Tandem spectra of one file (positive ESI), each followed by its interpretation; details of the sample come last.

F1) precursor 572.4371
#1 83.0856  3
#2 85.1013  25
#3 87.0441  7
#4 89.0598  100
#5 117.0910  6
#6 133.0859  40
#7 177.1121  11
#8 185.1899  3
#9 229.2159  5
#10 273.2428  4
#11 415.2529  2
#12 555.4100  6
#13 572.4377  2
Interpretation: [M+NH4]+ of C28H58O10; a weak lead is CCCCCCCCCCOCCOCCOCCOCCOCCOCCOCCOCCOCCO or something close to it. Estimated probability 0.52. Observed at 352 s.
Possible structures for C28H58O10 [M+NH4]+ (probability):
  0.52 CCCCCCCCCCOCCOCCOCCOCCOCCOCCOCCOCCOCCO
  0.04 CC(C)CCCCCCCOCCOCCOCCOCCOCCOCCOCCOCCOCCO
  0.44 something else
Peak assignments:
  572.4377 C28H62NO10+ precursor
  555.4100 C28H59O10+ (loss of NH3)
  229.2159 C14H29O2+
  177.1121 C8H17O4+
  133.0859 C6H13O3+
  117.0910 C6H13O2+
  89.0598 C4H9O2+
  87.0441 C4H7O2+
  85.1013 C6H13+

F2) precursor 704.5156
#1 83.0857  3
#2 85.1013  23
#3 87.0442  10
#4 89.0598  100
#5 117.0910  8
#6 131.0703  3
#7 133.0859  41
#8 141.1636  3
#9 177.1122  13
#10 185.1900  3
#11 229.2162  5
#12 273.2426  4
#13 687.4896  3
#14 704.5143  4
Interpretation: [M+NH4]+ of C34H70O13; a weak lead is CCCCCCCCCCOCCOCCOCCOCCOCCOCCOCCOCCOCCOCCOCCOCCO or something close to it. Estimated probability 0.54. Observed at 350 s.
Possible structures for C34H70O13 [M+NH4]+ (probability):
  0.54 CCCCCCCCCCOCCOCCOCCOCCOCCOCCOCCOCCOCCOCCOCCOCCO
  0.46 something else
Peak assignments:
  704.5143 C34H74NO13+ precursor
  273.2426 C16H33O3+
  229.2162 C14H29O2+
  177.1122 C8H17O4+
  133.0859 C6H13O3+
  117.0910 C6H13O2+
  89.0598 C4H9O2+
  87.0442 C4H7O2+
  85.1013 C6H13+

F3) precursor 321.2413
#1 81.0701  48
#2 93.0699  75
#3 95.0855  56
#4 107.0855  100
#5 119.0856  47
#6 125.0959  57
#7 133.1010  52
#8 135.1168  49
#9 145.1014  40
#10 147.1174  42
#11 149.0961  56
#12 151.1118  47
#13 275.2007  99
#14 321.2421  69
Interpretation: A weak lead: FA 18:4;O ethyl ester, C20H32O3, [M+H]+. Estimated probability 0.68. Observed at 339 s.
Peak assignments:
  321.2421 C20H33O3+ precursor
  275.2007 C18H27O2+ (loss of C2H6O)
  151.1118 C10H15O+
  149.0961 C10H13O+
  147.1174 C11H15+
  145.1014 C11H13+
  135.1168 C10H15+
  133.1010 C10H13+
  125.0959 C8H13O+
  119.0856 C9H11+
  107.0855 C8H11+
  95.0855 C7H11+
  93.0699 C7H9+
  81.0701 C6H9+

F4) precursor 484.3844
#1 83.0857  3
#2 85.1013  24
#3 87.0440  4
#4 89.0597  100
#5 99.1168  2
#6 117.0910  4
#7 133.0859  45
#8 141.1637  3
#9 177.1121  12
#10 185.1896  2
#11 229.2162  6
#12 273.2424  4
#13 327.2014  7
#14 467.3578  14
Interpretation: [M+NH4]+ of C24H50O8; a weak lead is CCCCCCCCCCOCCOCCOCCOCCOCCOCCOCCO or something close to it. Estimated probability 0.66. Observed at 351 s.
Possible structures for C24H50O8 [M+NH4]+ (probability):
  0.66 CCCCCCCCCCOCCOCCOCCOCCOCCOCCOCCO
  0.34 something else
Peak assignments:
  467.3578 C24H51O8+ (loss of NH3)
  327.2014 C14H31O8+
  229.2162 C14H29O2+
  177.1121 C8H17O4+
  133.0859 C6H13O3+
  117.0910 C6H13O2+
  89.0597 C4H9O2+
  85.1013 C6H13+

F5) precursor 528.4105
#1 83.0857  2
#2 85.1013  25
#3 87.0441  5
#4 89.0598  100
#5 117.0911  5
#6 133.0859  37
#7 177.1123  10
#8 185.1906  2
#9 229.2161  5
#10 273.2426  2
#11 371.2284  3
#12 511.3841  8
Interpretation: Likely CCCCCCCCCCOCCOCCOCCOCCOCCOCCOCCOCCO or a close isomer (C26H54O9, [M+NH4]+). Estimated probability 0.70. Observed at 353 s.
Possible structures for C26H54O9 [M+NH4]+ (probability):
  0.70 CCCCCCCCCCOCCOCCOCCOCCOCCOCCOCCOCCO
  0.30 something else
Peak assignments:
  511.3841 C26H55O9+ (loss of NH3)
  229.2161 C14H29O2+
  177.1123 C8H17O4+
  133.0859 C6H13O3+
  117.0911 C6H13O2+
  89.0598 C4H9O2+
  87.0441 C4H7O2+
  85.1013 C6H13+

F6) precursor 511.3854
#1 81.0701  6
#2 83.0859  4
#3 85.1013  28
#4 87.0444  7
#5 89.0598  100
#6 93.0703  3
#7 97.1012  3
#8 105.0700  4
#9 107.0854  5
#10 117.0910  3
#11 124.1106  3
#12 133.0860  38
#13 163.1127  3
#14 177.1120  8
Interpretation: Best ion formula, uncertain: C26H55O9+. Estimated probability 0.64. Observed at 353 s.
Possible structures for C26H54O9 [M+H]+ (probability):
  0.32 CCCCCCCCCCOCCOCCOCCOCCOCCOCCOCCOCCO
  0.03 CC(C)CCCCCCCOCCOCCOCCOCCOCCOCCOCCOCCO
  0.65 something else
Peak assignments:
  177.1120 C8H17O4+
  133.0860 C6H13O3+
  107.0854 C8H11+
  89.0598 C4H9O2+
  87.0444 C4H7O2+
  85.1013 C6H13+
  83.0859 C6H11+
  81.0701 C6H9+

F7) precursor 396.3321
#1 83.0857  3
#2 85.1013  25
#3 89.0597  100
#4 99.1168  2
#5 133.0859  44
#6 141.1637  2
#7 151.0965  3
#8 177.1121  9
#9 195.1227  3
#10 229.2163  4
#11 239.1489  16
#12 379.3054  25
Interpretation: [M+NH4]+ of C20H42O6; a weak lead is 2-[2-[2-[2-(2-decoxyethoxy)ethoxy]ethoxy]ethoxy]ethanol, CCCCCCCCCCOCCOCCOCCOCCOCCO or something close to it. Class: Organooxygen compounds. Estimated probability 0.52. Observed at 352 s.
Possible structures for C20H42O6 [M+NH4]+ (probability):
  0.52 2-[2-[2-[2-(2-decoxyethoxy)ethoxy]ethoxy]ethoxy]ethanol, CCCCCCCCCCOCCOCCOCCOCCOCCO
  0.06 CCCCC(C)CCCCOCCOCCOCCOCCOCCO
  0.05 CCCCCCC(C)CCOCCOCCOCCOCCOCCO
  0.04 CC(C)CCCCCCCOCCOCCOCCOCCOCCO
  0.04 CCCCCC(C)CCCOCCOCCOCCOCCOCCO
  0.29 something else
Peak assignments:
  379.3054 C20H43O6+ (loss of NH3)
  239.1489 C10H23O6+
  177.1121 C8H17O4+
  133.0859 C6H13O3+
  89.0597 C4H9O2+
  85.1013 C6H13+

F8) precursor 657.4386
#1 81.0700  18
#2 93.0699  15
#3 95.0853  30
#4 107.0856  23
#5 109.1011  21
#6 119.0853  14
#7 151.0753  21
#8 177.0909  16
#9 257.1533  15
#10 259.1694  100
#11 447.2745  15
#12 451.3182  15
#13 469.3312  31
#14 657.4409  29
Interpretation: By mass alone: 119.0853 C9H11+, 109.1011 C8H13+, 107.0856 C8H11+, 95.0853 C7H11+, 93.0699 C7H9+, 81.0700 C6H9+. Formula candidates: C39H61O8+ (score 0.13, explains 96%). Observed at 344 s.

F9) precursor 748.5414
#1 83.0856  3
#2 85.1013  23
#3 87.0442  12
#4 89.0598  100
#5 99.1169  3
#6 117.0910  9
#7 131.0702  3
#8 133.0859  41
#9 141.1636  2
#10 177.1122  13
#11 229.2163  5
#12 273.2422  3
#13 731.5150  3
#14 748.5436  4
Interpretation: [M+NH4]+ of C36H74O14; a weak lead is CCCCCCCCCCOCCOCCOCCOCCOCCOCCOCCOCCOCCOCCOCCOCCOCCO or something close to it. Estimated probability 0.59. Observed at 351 s.
Possible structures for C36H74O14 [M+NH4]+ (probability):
  0.59 CCCCCCCCCCOCCOCCOCCOCCOCCOCCOCCOCCOCCOCCOCCOCCOCCO
  0.41 something else
Peak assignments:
  748.5436 C36H78NO14+ precursor
  229.2163 C14H29O2+
  177.1122 C8H17O4+
  133.0859 C6H13O3+
  117.0910 C6H13O2+
  89.0598 C4H9O2+
  87.0442 C4H7O2+
  85.1013 C6H13+

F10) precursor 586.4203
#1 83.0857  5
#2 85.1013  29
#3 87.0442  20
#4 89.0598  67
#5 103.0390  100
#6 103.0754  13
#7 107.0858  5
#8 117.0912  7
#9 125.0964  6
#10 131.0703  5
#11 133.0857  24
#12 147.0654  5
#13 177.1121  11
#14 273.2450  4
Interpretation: By mass alone: 125.0964 C8H13O+, 117.0912 C6H13O2+, 103.0754 C5H11O2+, 103.0390 C4H7O3+, 89.0598 C4H9O2+, 87.0442 C4H7O2+, 85.1013 C6H13+. Observed at 355 s.

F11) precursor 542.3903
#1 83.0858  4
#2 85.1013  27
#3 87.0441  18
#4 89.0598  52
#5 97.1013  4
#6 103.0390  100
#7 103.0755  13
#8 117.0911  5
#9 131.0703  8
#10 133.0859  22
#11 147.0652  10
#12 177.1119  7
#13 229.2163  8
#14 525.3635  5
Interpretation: [M+NH4]+ of C26H52O10; a weak lead is CCCCCCCCCCOCCOCCOCCOCCOCCOCCOCCOCC(=O)O or something close to it. Estimated probability 0.60. Observed at 355 s.
Possible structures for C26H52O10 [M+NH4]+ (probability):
  0.60 CCCCCCCCCCOCCOCCOCCOCCOCCOCCOCCOCC(=O)O
  0.40 something else
Peak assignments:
  525.3635 C26H53O10+ (loss of NH3)
  229.2163 C14H29O2+
  177.1119 C8H17O4+
  147.0652 C6H11O4+
  133.0859 C6H13O3+
  131.0703 C6H11O3+
  117.0911 C6H13O2+
  103.0755 C5H11O2+
  103.0390 C4H7O3+
  97.1013 C7H13+
  89.0598 C4H9O2+
  87.0441 C4H7O2+
  85.1013 C6H13+
  83.0858 C6H11+

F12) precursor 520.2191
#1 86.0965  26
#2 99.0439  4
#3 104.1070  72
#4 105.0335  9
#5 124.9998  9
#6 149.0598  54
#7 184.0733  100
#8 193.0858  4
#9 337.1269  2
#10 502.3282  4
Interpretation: By mass alone: 104.1070 C5H14NO+, 86.0965 C5H12N+. Formula candidates: C26H34NO10+ (score 0.38, explains 81%). Observed at 335 s.

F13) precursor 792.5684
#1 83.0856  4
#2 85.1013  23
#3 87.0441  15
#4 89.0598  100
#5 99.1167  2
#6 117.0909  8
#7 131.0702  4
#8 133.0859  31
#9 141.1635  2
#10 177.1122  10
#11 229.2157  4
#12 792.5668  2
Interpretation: [M+NH4]+ of C38H78O15; a weak lead is CCCCCCCCCCOCCOCCOCCOCCOCCOCCOCCOCCOCCOCCOCCOCCOCCOCCO or something close to it. Estimated probability 0.69. Observed at 351 s.
Possible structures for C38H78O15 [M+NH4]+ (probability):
  0.69 CCCCCCCCCCOCCOCCOCCOCCOCCOCCOCCOCCOCCOCCOCCOCCOCCOCCO
  0.31 something else
Peak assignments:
  792.5668 C38H82NO15+ precursor
  229.2157 C14H29O2+
  177.1122 C8H17O4+
  133.0859 C6H13O3+
  117.0909 C6H13O2+
  89.0598 C4H9O2+
  87.0441 C4H7O2+
  85.1013 C6H13+
  83.0856 C6H11+

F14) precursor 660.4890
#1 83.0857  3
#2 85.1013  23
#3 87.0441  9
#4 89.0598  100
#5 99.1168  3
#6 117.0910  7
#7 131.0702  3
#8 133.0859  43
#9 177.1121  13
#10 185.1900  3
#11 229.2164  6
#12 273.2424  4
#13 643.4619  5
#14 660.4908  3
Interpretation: [M+NH4]+ of C32H66O12; a weak lead is CCCCCCCCCCOCCOCCOCCOCCOCCOCCOCCOCCOCCOCCOCCO or something close to it. Estimated probability 0.59. Observed at 351 s.
Possible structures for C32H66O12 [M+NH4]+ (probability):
  0.59 CCCCCCCCCCOCCOCCOCCOCCOCCOCCOCCOCCOCCOCCOCCO
  0.41 something else
Peak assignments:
  660.4908 C32H70NO12+ precursor
  643.4619 C32H67O12+ (loss of NH3)
  229.2164 C14H29O2+
  177.1121 C8H17O4+
  133.0859 C6H13O3+
  117.0910 C6H13O2+
  89.0598 C4H9O2+
  87.0441 C4H7O2+
  85.1013 C6H13+

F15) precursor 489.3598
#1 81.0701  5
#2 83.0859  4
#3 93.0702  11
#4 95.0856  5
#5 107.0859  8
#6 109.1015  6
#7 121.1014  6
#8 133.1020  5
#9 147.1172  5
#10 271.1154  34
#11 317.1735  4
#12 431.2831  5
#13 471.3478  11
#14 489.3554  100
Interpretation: Best ion formula, uncertain: C30H49O5+. A better scan would help confirm this. Estimated probability 0.79. Observed at 339 s.
Possible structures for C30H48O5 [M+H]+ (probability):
  0.09 Asiatic Acid, CC1CCC2(C(=O)O)CCC3(C)C(=CCC4C5(C)CC(O)C(O)C(C)(CO)C5CCC43C)C2C1C
  0.04 bayogenin, CC1(C)CCC2(C(=O)O)CCC3(C)C(=CCC4C5(C)CC(O)C(O)C(C)(CO)C5CCC43C)C2C1
  0.87 something else
Peak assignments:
  489.3554 C30H49O5+ precursor
  471.3478 C30H47O4+ (loss of H2O)
  317.1735 C19H25O4+
  147.1172 C11H15+
  133.1020 C10H13+
  121.1014 C9H13+
  109.1015 C8H13+
  107.0859 C8H11+
  95.0856 C7H11+
  93.0702 C7H9+
  83.0859 C6H11+
  81.0701 C6H9+

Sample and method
Study organism: Homo sapiens
MS platform: Q Exactive
Study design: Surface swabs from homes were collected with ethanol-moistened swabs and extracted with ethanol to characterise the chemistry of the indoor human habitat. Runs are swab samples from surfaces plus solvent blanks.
Material: surface swab
Setting: house
Extract: ethanol
Title: Homechem LCMS data
Tags: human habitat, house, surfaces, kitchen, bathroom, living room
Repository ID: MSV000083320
